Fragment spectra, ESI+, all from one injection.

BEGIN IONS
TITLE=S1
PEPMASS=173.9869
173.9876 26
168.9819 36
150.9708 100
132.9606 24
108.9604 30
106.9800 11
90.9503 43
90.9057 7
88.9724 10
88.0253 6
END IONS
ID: Likely inorganic or metal-containing ion. Confidence 0.80. Elutes at 132 s.

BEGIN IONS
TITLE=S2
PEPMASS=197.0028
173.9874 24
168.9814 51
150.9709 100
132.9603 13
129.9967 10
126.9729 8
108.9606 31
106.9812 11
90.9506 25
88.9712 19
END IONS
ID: Likely inorganic or metal-containing ion. Confidence 0.80. Elutes at 133 s.

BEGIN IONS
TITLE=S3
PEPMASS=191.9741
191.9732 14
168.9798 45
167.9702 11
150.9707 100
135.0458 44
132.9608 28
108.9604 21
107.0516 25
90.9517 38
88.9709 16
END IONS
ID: Likely inorganic or metal-containing ion. Confidence 0.80. Elutes at 133 s.

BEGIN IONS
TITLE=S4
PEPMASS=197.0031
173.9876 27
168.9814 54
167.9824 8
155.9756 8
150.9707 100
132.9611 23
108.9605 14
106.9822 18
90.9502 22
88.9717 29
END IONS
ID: Likely inorganic or metal-containing ion. Confidence 0.80. Elutes at 134 s.

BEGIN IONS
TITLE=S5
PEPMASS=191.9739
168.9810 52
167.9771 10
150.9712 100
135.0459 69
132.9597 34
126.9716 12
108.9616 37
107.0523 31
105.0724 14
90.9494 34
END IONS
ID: Likely inorganic or metal-containing ion. Confidence 0.80. Elutes at 134 s.

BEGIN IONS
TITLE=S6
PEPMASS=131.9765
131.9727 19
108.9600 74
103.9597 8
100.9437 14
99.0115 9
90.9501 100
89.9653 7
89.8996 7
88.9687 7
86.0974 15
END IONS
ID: Likely inorganic or metal-containing ion. Confidence 0.80. Elutes at 134 s.

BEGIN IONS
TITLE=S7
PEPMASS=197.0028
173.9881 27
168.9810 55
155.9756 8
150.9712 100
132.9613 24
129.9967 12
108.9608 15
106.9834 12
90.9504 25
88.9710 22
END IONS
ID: Likely inorganic or metal-containing ion. Confidence 0.80. Elutes at 136 s.

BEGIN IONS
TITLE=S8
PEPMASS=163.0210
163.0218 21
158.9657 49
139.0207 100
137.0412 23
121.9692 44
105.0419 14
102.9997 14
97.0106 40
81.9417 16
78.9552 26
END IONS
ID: Losses from the precursor: C2H4O2 to 102.9997. No confident formula. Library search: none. Elutes at 136 s.

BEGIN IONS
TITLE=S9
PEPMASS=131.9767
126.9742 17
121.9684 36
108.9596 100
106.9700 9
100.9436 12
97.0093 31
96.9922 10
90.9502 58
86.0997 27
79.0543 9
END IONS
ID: Likely inorganic or metal-containing ion. Confidence 0.80. Elutes at 136 s.

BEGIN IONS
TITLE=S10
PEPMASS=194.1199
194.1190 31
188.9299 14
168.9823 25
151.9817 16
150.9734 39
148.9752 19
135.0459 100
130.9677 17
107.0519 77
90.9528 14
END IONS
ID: Ion formula probably C11H16NO2+. This scan alone may not settle the call. Some main peaks are unassigned, so the spectrum may be mixed. Elutes at 137 s.

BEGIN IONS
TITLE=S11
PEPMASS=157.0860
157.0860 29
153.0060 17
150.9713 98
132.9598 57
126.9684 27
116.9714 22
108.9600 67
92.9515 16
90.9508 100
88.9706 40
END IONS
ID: Ion formula probably C8H13O3+. This scan alone may not settle the call. Some main peaks are unassigned, so the spectrum may be mixed. Elutes at 138 s.

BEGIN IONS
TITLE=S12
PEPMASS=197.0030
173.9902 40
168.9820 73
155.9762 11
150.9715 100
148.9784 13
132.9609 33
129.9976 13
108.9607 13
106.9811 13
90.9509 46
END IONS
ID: Likely inorganic or metal-containing ion. Confidence 0.80. Elutes at 138 s.

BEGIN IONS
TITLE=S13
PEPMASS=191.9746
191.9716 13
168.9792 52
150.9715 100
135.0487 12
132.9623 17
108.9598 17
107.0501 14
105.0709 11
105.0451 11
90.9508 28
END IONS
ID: Likely inorganic or metal-containing ion. Confidence 0.80. Elutes at 139 s.

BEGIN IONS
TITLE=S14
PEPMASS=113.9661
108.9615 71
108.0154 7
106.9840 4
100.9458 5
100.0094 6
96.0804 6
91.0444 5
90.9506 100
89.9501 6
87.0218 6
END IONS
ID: Probably not a sample metabolite as such: iron adduct ion, FeC2H4NO+. Confidence 0.96. Elutes at 139 s.

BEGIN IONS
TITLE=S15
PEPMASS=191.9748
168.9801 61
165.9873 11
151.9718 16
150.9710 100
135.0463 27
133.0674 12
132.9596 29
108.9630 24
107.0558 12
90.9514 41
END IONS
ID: Likely inorganic or metal-containing ion. This scan alone may not settle the call. Confidence 0.78. Elutes at 140 s.

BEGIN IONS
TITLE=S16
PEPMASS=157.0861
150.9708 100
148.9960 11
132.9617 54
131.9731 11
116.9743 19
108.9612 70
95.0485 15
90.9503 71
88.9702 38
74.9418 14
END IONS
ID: Ion formula probably C8H13O3+. This scan alone may not settle the call. Some main peaks are unassigned, so the spectrum may be mixed. Elutes at 140 s.

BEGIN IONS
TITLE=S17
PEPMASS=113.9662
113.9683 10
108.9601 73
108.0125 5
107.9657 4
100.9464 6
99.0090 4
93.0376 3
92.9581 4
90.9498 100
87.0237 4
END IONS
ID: Likely inorganic or metal-containing ion. This scan alone may not settle the call. Confidence 0.73. Elutes at 141 s.

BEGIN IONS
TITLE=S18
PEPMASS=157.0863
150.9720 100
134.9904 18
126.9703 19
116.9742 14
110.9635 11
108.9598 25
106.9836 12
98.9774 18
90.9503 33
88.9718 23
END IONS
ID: Ion formula probably C8H13O3+. This scan alone may not settle the call. Some main peaks are unassigned, so the spectrum may be mixed. Elutes at 141 s.

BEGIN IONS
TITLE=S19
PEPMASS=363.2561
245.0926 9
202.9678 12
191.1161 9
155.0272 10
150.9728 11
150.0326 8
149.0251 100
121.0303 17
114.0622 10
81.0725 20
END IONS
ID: Ion formula C22H35O4+; adduct and structure open. This scan alone may not settle the call. Confidence 0.96. Elutes at 142 s.
Peaks:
121.0303 C7H5O2+
149.0251 C8H5O3+

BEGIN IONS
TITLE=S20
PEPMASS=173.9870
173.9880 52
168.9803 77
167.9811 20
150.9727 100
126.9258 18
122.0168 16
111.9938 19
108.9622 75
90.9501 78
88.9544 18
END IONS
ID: Likely inorganic or metal-containing ion. This scan alone may not settle the call. Confidence 0.78. Elutes at 143 s.

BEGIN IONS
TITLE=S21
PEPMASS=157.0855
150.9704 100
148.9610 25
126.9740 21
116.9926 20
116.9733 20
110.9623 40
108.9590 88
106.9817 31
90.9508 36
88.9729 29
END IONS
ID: Ion formula probably C8H13O3+. This scan alone may not settle the call. Some main peaks are unassigned, so the spectrum may be mixed. Elutes at 143 s.

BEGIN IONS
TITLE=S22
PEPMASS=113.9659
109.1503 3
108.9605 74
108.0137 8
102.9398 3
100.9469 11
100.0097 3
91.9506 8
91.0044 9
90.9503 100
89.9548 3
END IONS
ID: Probably not a sample metabolite as such: iron adduct ion, FeC2H4NO+. Confidence 0.96. Elutes at 147 s.

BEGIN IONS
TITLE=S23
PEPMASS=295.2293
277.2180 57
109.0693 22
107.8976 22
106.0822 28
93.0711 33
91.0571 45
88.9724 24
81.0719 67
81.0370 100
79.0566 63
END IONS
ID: Ion formula probably C18H31O3+. This scan alone may not settle the call. Some main peaks are unassigned, so the spectrum may be mixed. Elutes at 147 s.

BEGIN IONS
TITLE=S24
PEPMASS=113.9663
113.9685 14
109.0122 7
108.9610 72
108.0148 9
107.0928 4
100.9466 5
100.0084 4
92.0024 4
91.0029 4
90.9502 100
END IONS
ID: Probably not a sample metabolite as such: iron adduct ion, FeC2H4NO+. Confidence 0.96. Elutes at 149 s.

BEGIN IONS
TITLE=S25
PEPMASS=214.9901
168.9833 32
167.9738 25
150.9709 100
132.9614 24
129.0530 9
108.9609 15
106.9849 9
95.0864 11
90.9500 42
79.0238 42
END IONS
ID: Losses from the precursor: CH2O2 to 168.9833. No confident formula. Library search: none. Elutes at 150 s.

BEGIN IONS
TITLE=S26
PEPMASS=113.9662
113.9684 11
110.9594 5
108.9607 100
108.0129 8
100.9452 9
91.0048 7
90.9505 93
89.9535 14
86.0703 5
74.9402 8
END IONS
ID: Probably not a sample metabolite as such: iron adduct ion, FeC2H4NO+. Confidence 0.96. Elutes at 151 s.

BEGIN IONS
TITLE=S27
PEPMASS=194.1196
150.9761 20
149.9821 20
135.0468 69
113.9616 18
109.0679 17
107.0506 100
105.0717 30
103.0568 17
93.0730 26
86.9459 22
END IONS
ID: Ion formula probably C11H16NO2+. This scan alone may not settle the call. Some main peaks are unassigned, so the spectrum may be mixed. Elutes at 152 s.

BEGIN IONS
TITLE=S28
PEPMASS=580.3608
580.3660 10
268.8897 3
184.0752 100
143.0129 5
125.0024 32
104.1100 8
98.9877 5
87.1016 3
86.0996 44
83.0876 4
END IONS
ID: C28H55NO9P+; most likely C28H54NO9P as [M+H]+. No structure assigned. Confidence 0.90. Elutes at 153 s.

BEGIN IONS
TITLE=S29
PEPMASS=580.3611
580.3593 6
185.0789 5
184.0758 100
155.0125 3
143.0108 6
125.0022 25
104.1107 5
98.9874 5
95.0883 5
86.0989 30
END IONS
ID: C28H55NO9P+; most likely C28H54NO9P as [M+H]+. No structure assigned. Confidence 0.89. Elutes at 155 s.
Peaks:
143.0108 C2H8O5P+
580.3593 C28H55NO9P+ (precursor)

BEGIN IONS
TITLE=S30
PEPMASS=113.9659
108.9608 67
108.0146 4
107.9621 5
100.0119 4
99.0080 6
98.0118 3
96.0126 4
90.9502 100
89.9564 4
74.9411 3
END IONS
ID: Probably not a sample metabolite as such: iron adduct ion, FeC2H4NO+. Confidence 0.96. Elutes at 156 s.

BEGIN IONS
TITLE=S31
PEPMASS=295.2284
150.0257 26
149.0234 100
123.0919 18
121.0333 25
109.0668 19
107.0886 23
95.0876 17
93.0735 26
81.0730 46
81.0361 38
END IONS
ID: Ion formula probably C18H31O3+. Some main peaks are unassigned, so the spectrum may be mixed. Elutes at 156 s.

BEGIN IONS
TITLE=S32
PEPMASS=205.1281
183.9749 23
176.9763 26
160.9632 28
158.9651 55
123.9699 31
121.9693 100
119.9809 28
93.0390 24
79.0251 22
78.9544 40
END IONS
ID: No confident formula. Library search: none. Elutes at 156 s.

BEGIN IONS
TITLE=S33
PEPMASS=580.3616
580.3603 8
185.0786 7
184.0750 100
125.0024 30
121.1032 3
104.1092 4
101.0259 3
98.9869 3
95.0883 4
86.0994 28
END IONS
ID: C28H55NO9P+; most likely C28H54NO9P as [M+H]+. No structure assigned. Confidence 0.89. Elutes at 156 s.

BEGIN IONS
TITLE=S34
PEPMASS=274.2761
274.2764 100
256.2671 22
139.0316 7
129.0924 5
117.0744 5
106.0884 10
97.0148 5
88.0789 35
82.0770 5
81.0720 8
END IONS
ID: Ion formula probably C16H36NO2+. This scan alone may not settle the call. Elutes at 157 s.

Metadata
The study covers: Mus musculus, Leishmania major
MS platform: maXis
Project: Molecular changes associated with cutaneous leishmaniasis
